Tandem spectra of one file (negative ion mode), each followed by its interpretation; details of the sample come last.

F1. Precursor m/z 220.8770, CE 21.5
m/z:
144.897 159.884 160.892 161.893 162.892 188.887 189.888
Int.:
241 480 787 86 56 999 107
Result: Reads as inorganic or metal-containing ion. (p = 0.80). RT 34.3 min.

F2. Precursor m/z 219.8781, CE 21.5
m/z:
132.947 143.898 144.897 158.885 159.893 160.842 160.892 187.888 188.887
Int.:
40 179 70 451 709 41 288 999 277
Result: Reads as inorganic or metal-containing ion. (p = 0.80). RT 34.3 min.

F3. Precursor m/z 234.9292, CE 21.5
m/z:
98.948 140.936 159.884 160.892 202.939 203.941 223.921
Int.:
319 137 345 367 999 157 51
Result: Reads as inorganic or metal-containing ion. (p = 0.80). RT 34.3 min.

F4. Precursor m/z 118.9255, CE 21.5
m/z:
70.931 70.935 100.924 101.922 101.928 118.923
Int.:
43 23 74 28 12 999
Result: Reads as inorganic or metal-containing ion. (p = 0.80) The spectrum may be mixed. RT 34.3 min.

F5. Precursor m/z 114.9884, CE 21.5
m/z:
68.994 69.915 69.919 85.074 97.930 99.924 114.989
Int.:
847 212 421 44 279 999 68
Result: Reads as inorganic or metal-containing ion. This scan alone may not settle the call. (p = 0.78) The spectrum may be mixed. RT 34.3 min.

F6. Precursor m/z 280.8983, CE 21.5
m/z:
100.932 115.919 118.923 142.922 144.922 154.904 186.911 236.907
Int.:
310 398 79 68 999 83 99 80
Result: Reads as inorganic or metal-containing ion. (p = 0.80). RT 34.3 min.

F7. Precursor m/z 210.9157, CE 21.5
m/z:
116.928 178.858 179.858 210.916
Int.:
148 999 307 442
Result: Reads as inorganic or metal-containing ion. (p = 0.80) The spectrum may be mixed. RT 34.3 min.

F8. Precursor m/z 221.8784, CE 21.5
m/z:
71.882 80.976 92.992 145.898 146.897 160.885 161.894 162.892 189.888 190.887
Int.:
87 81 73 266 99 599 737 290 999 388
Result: Reads as inorganic or metal-containing ion. (p = 0.80). RT 34.3 min.

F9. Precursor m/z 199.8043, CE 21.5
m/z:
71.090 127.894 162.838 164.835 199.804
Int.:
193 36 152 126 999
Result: Reads as inorganic or metal-containing ion. (p = 0.80). RT 34.3 min.

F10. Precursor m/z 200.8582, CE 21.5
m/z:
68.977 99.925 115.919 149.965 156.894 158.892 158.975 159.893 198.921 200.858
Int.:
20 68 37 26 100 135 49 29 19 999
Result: Reads as inorganic or metal-containing ion. (p = 0.80). RT 34.3 min.

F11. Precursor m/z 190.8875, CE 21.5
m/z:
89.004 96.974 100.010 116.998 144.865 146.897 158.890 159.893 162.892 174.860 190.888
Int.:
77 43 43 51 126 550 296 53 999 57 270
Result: Reads as inorganic or metal-containing ion. (p = 0.80). RT 34.3 min.

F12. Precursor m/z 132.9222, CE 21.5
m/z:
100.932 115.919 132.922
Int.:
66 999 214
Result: Reads as inorganic or metal-containing ion. This scan alone may not settle the call. (p = 0.78). RT 34.3 min.

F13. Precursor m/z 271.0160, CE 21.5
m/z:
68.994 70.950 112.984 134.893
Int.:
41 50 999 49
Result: Reads as inorganic or metal-containing ion. (p = 0.80). RT 34.3 min.

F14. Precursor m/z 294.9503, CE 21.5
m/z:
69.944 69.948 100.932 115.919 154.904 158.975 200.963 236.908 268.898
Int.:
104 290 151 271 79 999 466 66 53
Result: Reads as inorganic or metal-containing ion. (p = 0.80). RT 34.3 min.

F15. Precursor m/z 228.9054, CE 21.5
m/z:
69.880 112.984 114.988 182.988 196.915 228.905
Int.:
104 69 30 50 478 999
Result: Reads as inorganic or metal-containing ion. (p = 0.80). RT 34.3 min.

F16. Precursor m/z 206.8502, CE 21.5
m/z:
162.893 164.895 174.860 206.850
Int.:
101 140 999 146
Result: Reads as inorganic or metal-containing ion. (p = 0.80). RT 34.3 min.

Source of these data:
Organism: Solanum lycopersicum
MS platform: Thermo Q Exactive Plus Orbitrap
Preparation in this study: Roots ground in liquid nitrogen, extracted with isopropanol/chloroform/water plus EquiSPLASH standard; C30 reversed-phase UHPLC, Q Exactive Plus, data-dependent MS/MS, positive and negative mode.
Sample metadata: extract: isopropanol/chloroform/methanol lipid extraction; treatment: hypoxia (48 h waterlogging); strain: Moneymaker; method: C30 reversed phase, negative mode; material: roots
Dataset: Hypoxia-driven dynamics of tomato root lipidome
